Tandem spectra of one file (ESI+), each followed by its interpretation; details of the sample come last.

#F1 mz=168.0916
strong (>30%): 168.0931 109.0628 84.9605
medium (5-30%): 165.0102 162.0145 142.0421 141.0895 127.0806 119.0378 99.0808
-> Fragments with one fitting formula: 99.0808 C6H11O+. Formula: undetermined. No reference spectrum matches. tR 213 s.

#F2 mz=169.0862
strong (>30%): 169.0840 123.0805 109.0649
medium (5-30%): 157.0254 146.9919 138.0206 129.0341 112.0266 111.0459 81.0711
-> Precursor loses CH2O2 to 123.0805, C2H4O2 to 109.0649. Tentative formulas, best first: C9H13O3+ (23% of fragment height). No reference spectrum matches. tR 205 s.

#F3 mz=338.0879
strong (>30%): 338.0878 [precursor] 162.0554 [C9H8NO2+ (loss of C6H8O6)]
medium (5-30%): 171.1019 163.0583 159.0288 [C6H7O5+ (loss of C9H9NO3)]
weak (<5%): 241.1651 172.1017 141.0186 [C6H5O4+ (loss of C9H11NO4)] 131.0344 [C5H7O4+] 95.0908
-> Ion formula probably C15H16NO8+. Class: Organooxygen compounds. Estimated probability 0.62. tR 214 s.

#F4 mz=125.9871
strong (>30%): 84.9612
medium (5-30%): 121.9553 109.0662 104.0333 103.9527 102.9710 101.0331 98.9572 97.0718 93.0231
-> Ion formula probably C3H6Cl2N+. tR 211 s.

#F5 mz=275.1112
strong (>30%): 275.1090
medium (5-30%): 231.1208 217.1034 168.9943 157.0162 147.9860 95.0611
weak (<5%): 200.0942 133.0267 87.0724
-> Fragments with one fitting formula: 95.0611 C5H7N2+. Formula: undetermined. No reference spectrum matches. tR 197 s.

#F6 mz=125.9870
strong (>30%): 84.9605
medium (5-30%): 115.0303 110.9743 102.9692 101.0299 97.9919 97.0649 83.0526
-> Likely inorganic or metal-containing ion. Estimated probability 0.80. tR 204 s.

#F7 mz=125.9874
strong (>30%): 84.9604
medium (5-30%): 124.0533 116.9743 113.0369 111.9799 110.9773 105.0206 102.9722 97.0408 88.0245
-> Likely inorganic or metal-containing ion. Estimated probability 0.80. tR 207 s.

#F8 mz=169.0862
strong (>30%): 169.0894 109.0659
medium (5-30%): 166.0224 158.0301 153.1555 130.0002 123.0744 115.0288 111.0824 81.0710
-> Precursor loses C2H4O2 to 109.0659. Fragments with one fitting formula: 109.0659 C7H9O+, 81.0710 C6H9+. Formula: undetermined. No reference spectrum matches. tR 198 s.

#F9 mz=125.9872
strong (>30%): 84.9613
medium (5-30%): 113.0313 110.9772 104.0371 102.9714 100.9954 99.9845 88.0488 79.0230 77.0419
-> Likely inorganic or metal-containing ion. A better scan would help confirm this. Estimated probability 0.73. tR 202 s.

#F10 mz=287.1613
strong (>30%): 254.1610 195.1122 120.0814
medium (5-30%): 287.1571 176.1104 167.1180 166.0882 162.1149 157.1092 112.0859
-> Fragments with one fitting formula: 157.1092 C6H13N4O+, 120.0814 C8H10N+. Formula: undetermined. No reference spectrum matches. tR 212 s.

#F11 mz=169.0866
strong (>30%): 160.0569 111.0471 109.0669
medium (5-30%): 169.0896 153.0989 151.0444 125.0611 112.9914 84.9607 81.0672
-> Composition C9H13O3+; not identified further. A better scan would help confirm this. Some main peaks are unassigned, so the spectrum may be mixed. tR 201 s.

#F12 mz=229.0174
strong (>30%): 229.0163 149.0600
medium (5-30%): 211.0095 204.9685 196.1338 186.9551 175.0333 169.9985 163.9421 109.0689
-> Tentative formulas, best first: C9H9O5S+ (18% of fragment height). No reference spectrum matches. tR 203 s.

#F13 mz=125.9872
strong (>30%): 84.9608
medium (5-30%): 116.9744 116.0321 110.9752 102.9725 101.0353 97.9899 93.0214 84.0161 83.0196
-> Likely inorganic or metal-containing ion. A better scan would help confirm this. Estimated probability 0.51. tR 198 s.

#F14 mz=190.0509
strong (>30%): 190.0501 [precursor] 162.0560 [C9H8NO2+ (loss of CO)]
medium (5-30%): 172.0383 167.9652 149.9537 146.0608 [C9H8NO+ (loss of CO2)] 144.0451 [C9H6NO+ (loss of CH2O2)] 138.0303 116.0494 [C8H6N+ (loss of C2H2O3)] 115.0752
-> Likely formula C10H7NO3 ([M+H]+, ion C10H8NO3+). A better scan would help confirm this. Estimated probability 0.82. tR 198 s.

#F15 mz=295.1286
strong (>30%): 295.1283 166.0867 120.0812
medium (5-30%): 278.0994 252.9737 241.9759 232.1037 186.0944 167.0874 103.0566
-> [M+H]+ of C14H18N2O5; best candidate, uncertain: Glutamylphenylalanine, NC(CCC(=O)NC(Cc1ccccc1)C(=O)O)C(=O)O. tR 203 s.

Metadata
Species: Mus musculus
Acquired on: maXis 4G
Preparation in this study: Plasma extracted with 100% methanol, lyophilized, resuspended in 50:50 methanol:water; undiluted and 10x dilution injected; LC-MS/MS on maXis 4G qTOF.
Study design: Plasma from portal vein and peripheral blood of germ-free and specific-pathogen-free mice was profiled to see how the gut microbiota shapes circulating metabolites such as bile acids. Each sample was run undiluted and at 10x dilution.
Setting: specific-pathogen-free
Material: peripheral blood plasma
Dose: undiluted
Extract: methanol
Data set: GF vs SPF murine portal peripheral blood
Keywords: blood, mouse, bile acids, portal, peripheral, SPF
MassIVE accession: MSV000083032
